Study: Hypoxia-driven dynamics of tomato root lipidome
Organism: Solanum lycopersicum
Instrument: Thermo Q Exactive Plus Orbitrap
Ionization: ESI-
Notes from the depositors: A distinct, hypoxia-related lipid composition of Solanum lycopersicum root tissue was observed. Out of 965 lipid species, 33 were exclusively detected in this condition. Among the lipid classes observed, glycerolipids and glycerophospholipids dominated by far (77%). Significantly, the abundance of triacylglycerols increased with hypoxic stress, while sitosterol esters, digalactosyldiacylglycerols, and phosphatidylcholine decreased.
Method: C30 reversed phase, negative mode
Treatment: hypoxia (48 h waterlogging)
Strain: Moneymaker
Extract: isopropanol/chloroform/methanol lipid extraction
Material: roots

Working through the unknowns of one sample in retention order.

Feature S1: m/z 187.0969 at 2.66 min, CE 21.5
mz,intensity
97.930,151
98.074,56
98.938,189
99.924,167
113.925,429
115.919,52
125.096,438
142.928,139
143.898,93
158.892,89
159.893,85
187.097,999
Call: Ion formula probably C9H15O4-. This scan alone may not settle the call.

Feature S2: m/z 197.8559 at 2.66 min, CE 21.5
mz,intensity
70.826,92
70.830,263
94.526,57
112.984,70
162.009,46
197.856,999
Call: Reads as inorganic or metal-containing ion. This scan alone may not settle the call.

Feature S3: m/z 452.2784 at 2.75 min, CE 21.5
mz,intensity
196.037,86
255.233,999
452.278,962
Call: Likely the lipid LPE 16:0 (C21H44NO7P, [M-H]-).
Peaks:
196.037 = C5H11NO5P-
255.233 = C16H31O2-
452.278 = C21H43NO7P- (precursor)

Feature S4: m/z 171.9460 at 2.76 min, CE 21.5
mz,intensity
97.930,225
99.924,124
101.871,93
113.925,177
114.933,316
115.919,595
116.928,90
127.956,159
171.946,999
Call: Reads as inorganic or metal-containing ion.

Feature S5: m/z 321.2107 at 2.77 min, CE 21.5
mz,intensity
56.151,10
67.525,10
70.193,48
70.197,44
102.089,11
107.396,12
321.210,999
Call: Ion formula probably C16H33O4S-. This scan alone may not settle the call.

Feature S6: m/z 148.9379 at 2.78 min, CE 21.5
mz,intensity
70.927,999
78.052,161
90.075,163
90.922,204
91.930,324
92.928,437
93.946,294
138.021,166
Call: Reads as inorganic or metal-containing ion. This scan alone may not settle the call. The spectrum may be mixed.

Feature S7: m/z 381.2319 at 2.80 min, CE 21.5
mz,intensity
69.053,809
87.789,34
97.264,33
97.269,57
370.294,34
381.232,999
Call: Ion formula probably C18H37O6S-. This ion alone may not settle the call.

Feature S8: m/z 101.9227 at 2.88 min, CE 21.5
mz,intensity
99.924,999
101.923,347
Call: Reads as inorganic or metal-containing ion. This scan alone may not settle the call. The spectrum may be mixed.

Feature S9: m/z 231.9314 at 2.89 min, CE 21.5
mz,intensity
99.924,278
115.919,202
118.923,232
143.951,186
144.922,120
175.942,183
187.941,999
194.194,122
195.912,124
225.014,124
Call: Reads as inorganic or metal-containing ion.

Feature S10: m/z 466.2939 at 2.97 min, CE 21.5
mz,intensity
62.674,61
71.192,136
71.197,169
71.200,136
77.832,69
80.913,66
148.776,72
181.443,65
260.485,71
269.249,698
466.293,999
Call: Composition C22H45NO7P-; not identified further. This scan alone may not settle the call.

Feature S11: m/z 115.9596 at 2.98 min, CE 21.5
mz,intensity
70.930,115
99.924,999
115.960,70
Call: Reads as inorganic or metal-containing ion. This scan alone may not settle the call. The spectrum may be mixed.

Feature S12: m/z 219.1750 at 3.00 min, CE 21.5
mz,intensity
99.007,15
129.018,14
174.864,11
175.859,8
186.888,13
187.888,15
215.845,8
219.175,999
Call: Reads as inorganic or metal-containing ion. This scan alone may not settle the call.

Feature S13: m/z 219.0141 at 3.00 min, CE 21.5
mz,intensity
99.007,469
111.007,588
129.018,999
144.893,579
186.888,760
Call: Reads as inorganic or metal-containing ion. This scan alone may not settle the call. The spectrum may be mixed.

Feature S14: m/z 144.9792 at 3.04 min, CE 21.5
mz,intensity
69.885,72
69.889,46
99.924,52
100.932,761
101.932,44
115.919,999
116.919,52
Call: Reads as inorganic or metal-containing ion. The spectrum may be mixed.

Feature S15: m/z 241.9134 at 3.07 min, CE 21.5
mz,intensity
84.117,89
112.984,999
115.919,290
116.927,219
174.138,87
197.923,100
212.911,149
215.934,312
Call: Reads as inorganic or metal-containing ion.

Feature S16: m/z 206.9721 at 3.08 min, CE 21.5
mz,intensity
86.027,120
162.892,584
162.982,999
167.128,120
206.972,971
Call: Reads as inorganic or metal-containing ion.

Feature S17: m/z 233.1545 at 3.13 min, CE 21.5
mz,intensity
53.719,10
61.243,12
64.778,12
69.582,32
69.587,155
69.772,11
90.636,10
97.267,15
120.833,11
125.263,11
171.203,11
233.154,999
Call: Ion formula probably C15H21O2-. This ion alone may not settle the call.

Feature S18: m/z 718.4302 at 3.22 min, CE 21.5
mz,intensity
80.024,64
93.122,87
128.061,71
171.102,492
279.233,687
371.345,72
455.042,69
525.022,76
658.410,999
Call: Ion formula probably C36H65NO11P-.
Peaks:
171.102 = C9H15O3-
279.233 = C18H31O2-
658.410 = C34H61NO9P-

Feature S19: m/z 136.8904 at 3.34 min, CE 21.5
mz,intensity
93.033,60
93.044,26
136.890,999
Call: Reads as inorganic or metal-containing ion. This scan alone may not settle the call.
